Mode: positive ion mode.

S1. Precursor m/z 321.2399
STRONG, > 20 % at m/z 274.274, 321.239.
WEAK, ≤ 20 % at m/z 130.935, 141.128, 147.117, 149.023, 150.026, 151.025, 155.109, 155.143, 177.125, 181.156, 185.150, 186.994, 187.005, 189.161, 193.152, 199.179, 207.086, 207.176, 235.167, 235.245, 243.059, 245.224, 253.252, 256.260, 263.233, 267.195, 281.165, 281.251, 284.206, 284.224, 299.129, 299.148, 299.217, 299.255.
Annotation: Tentative composition C18H34NaO3+. This ion alone may not settle the call. Retention time: 1.0 min.

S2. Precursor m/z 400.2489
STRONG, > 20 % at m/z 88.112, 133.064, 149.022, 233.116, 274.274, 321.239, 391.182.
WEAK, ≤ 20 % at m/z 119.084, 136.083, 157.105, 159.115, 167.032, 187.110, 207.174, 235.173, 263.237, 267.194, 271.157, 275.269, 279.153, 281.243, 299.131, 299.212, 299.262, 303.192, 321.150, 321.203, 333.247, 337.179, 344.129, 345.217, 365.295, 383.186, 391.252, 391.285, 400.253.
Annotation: Tentative composition C24H34NO4+. (p = 0.75). Retention time: 1.0 min.
Peaks:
88.112 = C5H14N+
119.084 = C9H11+
133.064 = C9H9O+
149.022 = C8H5O3+
187.110 = C13H15O+
207.174 = C14H23O+
233.116 = C14H17O3+
263.237 = C18H31O+
Chance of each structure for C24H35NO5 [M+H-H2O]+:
Decoquinate, CCCCCCCCCCOc1cc2c(O)c(C(=O)OCC)cnc2cc1OCC (26%)
other (74%)

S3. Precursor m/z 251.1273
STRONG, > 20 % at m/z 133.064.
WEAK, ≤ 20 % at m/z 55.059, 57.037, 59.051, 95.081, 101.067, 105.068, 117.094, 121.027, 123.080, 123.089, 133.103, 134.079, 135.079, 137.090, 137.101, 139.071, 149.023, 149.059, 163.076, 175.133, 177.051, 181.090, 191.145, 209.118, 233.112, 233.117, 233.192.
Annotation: Ion C14H19O4+, likely [M+H]+ of C14H18O4; structure open. Likely class: Benzene and substituted derivatives. (p = 0.77). Retention time: 1.0 min.
Peaks:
133.064 = C9H9O+
149.023 = C8H5O3+

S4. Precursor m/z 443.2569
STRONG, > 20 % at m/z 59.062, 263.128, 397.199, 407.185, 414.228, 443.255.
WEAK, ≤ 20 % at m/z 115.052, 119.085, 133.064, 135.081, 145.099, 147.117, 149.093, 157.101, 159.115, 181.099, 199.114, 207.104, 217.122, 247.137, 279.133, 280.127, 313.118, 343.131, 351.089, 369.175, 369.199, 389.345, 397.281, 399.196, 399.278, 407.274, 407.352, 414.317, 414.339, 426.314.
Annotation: Fragments with one fitting formula: 135.081 C9H11O+, 119.085 C9H11+. Retention time: 0.9 min.

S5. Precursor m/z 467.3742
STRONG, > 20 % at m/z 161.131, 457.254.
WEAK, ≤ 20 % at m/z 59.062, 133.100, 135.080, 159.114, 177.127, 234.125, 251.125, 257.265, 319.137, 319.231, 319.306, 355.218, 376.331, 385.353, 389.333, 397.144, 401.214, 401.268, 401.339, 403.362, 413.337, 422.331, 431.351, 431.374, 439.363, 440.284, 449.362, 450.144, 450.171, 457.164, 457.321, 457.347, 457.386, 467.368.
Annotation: Precursor loses H2O to 449.362, 2 H2O to 431.351. Retention time: 1.0 min.

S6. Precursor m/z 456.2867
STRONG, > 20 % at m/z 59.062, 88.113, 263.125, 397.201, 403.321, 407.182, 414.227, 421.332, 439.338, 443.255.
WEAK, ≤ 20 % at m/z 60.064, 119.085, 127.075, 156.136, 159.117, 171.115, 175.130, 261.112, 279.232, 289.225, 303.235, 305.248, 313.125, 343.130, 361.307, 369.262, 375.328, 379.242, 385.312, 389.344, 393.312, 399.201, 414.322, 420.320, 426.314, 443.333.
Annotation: Fragments with one fitting formula: 159.117 C12H15+, 119.085 C9H11+. Retention time: 0.9 min.

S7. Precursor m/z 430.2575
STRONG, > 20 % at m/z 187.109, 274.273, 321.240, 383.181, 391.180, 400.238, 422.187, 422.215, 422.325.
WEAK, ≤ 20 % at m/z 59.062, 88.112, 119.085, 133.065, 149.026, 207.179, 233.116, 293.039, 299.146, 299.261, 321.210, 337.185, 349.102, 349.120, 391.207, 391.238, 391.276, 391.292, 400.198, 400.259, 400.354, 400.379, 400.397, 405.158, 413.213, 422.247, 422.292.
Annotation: Fragments with one fitting formula: 119.085 C9H11+, 88.112 C5H14N+. Retention time: 1.1 min.

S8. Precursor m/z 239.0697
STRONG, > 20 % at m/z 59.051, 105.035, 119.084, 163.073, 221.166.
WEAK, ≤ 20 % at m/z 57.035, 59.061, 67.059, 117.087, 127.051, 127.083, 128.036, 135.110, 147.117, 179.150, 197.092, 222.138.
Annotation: Tentative composition C15H11O3+. The call may need more than this one scan. Some main peaks are unassigned, so the spectrum may be mixed. Retention time: 1.0 min.

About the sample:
Sample: method: QTOF positive mode; run type: pooled QC
Project: Metabolomics Workbench ST000681 - GNPS - Retinal tissue knockout to study efflux of cholesterol (AGCA1/G1 double KO - TY and LysM cre)
